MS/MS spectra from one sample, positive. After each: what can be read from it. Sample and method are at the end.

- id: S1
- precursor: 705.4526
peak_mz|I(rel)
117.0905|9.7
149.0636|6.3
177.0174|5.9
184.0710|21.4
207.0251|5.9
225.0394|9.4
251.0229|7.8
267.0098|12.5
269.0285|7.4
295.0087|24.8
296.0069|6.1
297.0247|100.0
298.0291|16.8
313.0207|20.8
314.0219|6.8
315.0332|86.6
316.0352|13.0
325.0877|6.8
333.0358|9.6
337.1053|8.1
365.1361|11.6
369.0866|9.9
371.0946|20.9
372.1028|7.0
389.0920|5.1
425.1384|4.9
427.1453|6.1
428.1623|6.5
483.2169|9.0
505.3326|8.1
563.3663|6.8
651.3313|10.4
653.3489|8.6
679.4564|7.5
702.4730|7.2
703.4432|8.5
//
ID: Candidate ion formulas, none certain: C38H66NaO10+, score 0.25. Retention 584 s.

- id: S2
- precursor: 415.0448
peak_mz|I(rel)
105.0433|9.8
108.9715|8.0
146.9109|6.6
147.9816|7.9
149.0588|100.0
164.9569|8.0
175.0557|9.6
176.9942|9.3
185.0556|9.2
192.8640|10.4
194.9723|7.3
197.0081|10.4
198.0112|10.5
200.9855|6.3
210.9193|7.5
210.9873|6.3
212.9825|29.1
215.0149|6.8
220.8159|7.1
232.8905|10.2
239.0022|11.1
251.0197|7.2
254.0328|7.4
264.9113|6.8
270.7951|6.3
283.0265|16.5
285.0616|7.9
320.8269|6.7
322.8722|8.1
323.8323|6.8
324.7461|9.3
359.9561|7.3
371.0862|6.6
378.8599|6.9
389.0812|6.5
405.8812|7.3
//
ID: C15H16ClN4O6S+; most likely C15H15ClN4O6S as [M+H]+. No structure assigned. This scan alone may not settle the call. Retention 809 s.
Annotated peaks: m/z 176.9942 C6H6ClO4+ | m/z 185.0556 C7H9N2O4+ | m/z 197.0081 C8H5O6+ | m/z 200.9855 C7H5O5S+ | m/z 239.0022 C10H8ClN2OS+ (C5H8N2O5 lost) | m/z 254.0328 C10H9ClN3O3+ (C5H7NO3S lost)
Ranked candidates for C15H15ClN4O6S [M+H]+: CCOC(=O)c1ccccc1S(=O)(=O)NC(=O)Nc1nc(Cl)cc(OC)n1 0.40 | other 0.60

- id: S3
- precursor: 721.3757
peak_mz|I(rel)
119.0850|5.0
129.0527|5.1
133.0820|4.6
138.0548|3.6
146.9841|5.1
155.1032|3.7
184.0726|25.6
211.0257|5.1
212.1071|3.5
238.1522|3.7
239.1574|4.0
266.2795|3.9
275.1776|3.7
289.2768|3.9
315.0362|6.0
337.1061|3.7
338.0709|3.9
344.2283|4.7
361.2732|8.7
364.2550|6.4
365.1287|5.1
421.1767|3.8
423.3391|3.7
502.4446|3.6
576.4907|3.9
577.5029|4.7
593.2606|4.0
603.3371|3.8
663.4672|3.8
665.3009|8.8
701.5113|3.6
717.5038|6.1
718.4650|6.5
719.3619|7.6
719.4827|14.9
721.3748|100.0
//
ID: Small ions: 138.0548 C7H8NO2+, 119.0850 C9H11+. Retention 540 s.

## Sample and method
Sample origin: Homo sapiens
Instrument: maXis
Study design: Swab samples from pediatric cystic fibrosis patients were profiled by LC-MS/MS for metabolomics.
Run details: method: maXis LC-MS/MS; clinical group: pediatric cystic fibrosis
Data set: Pediatric CF samples
